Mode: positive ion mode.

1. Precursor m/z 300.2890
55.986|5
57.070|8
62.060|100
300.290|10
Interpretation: [M+H]+ of C18H37NO2; probably Palmitoylethanolamide, CCCCCCCCCCCCCCCC(=O)NCCO or a near isomer. Class: Organonitrogen compounds. It comes off at 7.2 min.
Chance of each structure for C18H37NO2 [M+H]+: Palmitoylethanolamide, CCCCCCCCCCCCCCCC(=O)NCCO 0.44; other 0.56
Peak assignments: 57.070 = C4H9+; 62.060 = C2H8NO+; 300.290 = C18H38NO2+ precursor

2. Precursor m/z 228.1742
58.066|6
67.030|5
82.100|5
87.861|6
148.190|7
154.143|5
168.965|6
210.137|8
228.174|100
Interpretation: Tentative composition C16H22N+. This ion alone may not settle the call. It comes off at 9.3 min.

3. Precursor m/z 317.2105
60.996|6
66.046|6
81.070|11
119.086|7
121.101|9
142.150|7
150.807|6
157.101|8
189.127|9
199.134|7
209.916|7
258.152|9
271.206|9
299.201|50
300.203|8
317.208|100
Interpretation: Precursor loses CH2O2 to 271.206. Formula candidates: C20H29O3+ (59% of fragment height). If C20H29O3+: assigned ions: 299.201 C20H27O2+, 271.206 C19H27O+, 199.134 C11H19O3+, 189.127 C13H17O+, 157.101 C12H13+, 121.101 C9H13+, 119.086 C9H11+, 81.070 C6H9+. It comes off at 4.6 min.

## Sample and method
Sample origin: Rattus
Mass spectrometer: Q Exactive
Preparation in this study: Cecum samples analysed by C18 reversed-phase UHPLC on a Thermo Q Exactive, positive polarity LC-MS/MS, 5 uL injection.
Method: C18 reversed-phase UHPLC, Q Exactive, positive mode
Material: cecum
Study: SEED - Rat Cecum
Tags: SEED, CMI, rat, cecum
Accession: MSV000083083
